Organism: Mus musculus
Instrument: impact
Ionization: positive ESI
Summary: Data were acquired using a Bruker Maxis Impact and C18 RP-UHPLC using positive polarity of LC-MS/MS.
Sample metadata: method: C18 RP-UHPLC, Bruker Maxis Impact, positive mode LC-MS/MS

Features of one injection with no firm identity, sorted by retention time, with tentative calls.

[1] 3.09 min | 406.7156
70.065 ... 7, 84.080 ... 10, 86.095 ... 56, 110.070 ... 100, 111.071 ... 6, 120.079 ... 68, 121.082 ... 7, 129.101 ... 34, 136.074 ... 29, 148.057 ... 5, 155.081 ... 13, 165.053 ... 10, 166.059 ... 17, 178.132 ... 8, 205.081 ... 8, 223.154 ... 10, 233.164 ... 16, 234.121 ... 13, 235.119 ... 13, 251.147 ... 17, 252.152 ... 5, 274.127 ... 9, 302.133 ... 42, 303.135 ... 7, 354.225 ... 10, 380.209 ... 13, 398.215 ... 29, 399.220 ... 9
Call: Low-mass fragments fit 86.095 C5H12N+, 84.080 C5H10N+, 70.065 C4H8N+. Formula: undetermined. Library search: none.

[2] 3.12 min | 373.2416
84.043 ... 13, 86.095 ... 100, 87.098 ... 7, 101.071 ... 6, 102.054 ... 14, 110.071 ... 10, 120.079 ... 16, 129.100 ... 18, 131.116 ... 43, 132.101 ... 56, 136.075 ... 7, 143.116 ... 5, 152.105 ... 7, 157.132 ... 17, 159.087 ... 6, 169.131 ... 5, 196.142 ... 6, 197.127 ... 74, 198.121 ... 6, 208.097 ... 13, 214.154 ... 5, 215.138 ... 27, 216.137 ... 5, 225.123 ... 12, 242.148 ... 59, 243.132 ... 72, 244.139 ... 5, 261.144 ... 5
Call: [M+H]+ of C17H32N4O5; a weak lead is Gln-Leu-Ile, CCC(C)C(NC(=O)C(CC(C)C)NC(=O)C(N)CCC(N)=O)C(=O)O or something close to it. Confidence 0.51.
Assigned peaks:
  261.144: C11H21N2O5+
  243.132: C11H19N2O4+
  242.148: C11H20N3O3+
  225.123: C11H17N2O3+
  216.137: C14H18NO+
  215.138: C10H19N2O3+
  214.154: C10H20N3O2+
  198.121: C9H16N3O2+
  197.127: C10H17N2O2+
  196.142: C10H18N3O+
  159.087: C5H11N4O2+
  157.132: C8H17N2O+
  143.116: C7H15N2O+
  136.075: C8H10NO+
  132.101: C6H14NO2+
  131.116: C6H15N2O+
  110.071: C5H8N3+
  102.054: C4H8NO2+
  101.071: C4H9N2O+
  86.095: C5H12N+
  84.043: C4H6NO+

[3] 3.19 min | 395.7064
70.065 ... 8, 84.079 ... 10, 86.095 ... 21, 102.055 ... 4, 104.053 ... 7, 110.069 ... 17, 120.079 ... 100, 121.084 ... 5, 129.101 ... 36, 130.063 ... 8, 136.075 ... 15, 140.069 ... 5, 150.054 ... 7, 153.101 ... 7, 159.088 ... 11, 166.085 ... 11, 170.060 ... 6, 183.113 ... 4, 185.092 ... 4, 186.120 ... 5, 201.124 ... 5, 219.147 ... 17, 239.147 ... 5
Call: Low-mass fragments fit 86.095 C5H12N+, 84.079 C5H10N+, 70.065 C4H8N+. Formula: undetermined. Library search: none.

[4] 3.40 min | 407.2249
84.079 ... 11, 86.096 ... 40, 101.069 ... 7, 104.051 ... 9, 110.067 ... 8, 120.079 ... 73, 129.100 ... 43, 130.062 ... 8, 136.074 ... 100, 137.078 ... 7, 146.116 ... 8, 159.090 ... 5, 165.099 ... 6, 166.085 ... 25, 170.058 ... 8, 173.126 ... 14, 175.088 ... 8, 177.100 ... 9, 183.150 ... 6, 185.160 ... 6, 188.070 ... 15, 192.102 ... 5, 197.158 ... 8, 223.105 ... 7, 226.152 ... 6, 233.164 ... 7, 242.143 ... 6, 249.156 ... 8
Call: Low-mass fragments fit 101.069 C4H9N2O+, 86.096 C5H12N+, 84.079 C5H10N+. Formula: undetermined. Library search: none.

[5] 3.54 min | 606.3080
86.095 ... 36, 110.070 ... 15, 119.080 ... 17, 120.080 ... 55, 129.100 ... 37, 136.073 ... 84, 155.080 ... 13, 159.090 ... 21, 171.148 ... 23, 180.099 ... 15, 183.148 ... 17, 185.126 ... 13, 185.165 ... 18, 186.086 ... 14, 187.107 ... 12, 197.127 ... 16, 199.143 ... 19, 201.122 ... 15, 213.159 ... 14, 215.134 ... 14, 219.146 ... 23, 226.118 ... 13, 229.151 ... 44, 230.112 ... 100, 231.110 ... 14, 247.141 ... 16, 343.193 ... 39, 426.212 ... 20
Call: Low-mass fragments fit 86.095 C5H12N+. Formula: undetermined. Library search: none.

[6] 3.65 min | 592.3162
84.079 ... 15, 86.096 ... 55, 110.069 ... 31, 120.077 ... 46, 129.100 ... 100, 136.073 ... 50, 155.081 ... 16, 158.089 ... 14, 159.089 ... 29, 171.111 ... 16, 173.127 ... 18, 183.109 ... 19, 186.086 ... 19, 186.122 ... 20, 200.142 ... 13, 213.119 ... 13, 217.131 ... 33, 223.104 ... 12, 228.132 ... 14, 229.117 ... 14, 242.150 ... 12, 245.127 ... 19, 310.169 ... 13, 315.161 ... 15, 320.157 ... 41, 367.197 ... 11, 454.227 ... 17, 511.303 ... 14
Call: Low-mass fragments fit 86.096 C5H12N+, 84.079 C5H10N+. Formula: undetermined. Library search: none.

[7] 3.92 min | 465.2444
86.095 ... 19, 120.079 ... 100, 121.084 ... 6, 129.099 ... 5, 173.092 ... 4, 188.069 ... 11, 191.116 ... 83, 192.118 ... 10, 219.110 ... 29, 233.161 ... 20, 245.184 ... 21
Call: Low-mass fragments fit 86.095 C5H12N+. Formula candidates: C20H37N2O10+, score 0.15. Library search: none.

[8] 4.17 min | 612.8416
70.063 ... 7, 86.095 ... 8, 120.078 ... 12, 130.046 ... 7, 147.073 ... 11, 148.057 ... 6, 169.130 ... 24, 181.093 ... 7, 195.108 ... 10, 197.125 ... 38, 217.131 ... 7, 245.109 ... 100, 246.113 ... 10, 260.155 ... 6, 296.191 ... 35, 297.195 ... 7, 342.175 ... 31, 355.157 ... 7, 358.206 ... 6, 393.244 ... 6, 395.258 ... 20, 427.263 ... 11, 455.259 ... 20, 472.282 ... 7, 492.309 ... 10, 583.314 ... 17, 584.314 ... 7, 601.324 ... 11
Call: Low-mass fragments fit 86.095 C5H12N+, 70.063 C4H8N+. Formula: undetermined. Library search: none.

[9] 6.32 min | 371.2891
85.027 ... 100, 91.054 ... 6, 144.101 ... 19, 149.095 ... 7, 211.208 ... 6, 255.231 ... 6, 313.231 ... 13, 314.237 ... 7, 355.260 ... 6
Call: Formula candidates: C20H39N2O4+, score 0.71. The first would be C20H38N2O4 as [M+H]+. Assuming C20H39N2O4+: peaks explained: 355.260 C19H35N2O4+, 255.231 C16H31O2+, 149.095 C10H13O+, 144.101 C7H14NO2+, 91.054 C7H7+, 85.027 C4H5O2+. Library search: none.

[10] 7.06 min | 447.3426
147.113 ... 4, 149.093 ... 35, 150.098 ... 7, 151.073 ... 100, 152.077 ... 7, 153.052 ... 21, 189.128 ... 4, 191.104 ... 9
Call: Tentative composition C28H47O4+. This scan alone may not settle the call. Confidence 0.69.
Assigned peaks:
  191.104: C12H15O2+
  189.128: C13H17O+
  153.052: C8H9O3+
  151.073: C9H11O2+
Ranked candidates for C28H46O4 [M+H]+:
  13'-Carboxy-gamma-tocopherol, Cc1c(O)cc2c(c1C)OC(C)(CCCC(C)CCCC(C)CCCC(C)C(=O)O)CC2: 0.29
  COc1cc(C)c2c(c1)CCC(C)(CCCC(C)CCCC(C)CCCC(C)C(=O)O)O2: 0.03
  something else: 0.68

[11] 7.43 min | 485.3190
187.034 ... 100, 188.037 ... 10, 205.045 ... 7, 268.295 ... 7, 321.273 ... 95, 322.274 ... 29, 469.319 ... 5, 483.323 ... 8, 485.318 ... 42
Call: Tentative composition C28H46NaO5+. Another ion of the same compound would help confirm this. Confidence 0.77.
Assigned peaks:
  485.318: C28H46NaO5+ precursor
  321.273: C19H38NaO2+
  205.045: C9H10NaO4+
  187.034: C9H8NaO3+

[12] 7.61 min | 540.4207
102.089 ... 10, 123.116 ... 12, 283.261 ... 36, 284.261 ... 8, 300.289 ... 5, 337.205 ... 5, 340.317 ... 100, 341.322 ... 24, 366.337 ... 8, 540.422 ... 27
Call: Ion C31H58NO6+, likely [M+H]+ of C31H57NO6; structure open. Confidence 0.81.
Assigned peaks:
  540.422: C31H58NO6+ precursor
  366.337: C23H44NO2+
  340.317: C21H42NO2+
  300.289: C18H38NO2+
  283.261: C18H35O2+
  123.116: C9H15+
  102.089: C5H12NO+
Ranked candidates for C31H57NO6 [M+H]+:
  CCCCCCCCCCCCCCCC(=O)OCCN1C(C)(C)CC(OC(=O)CCC(=O)O)CC1(C)C (in silico): 0.23
  something else: 0.77
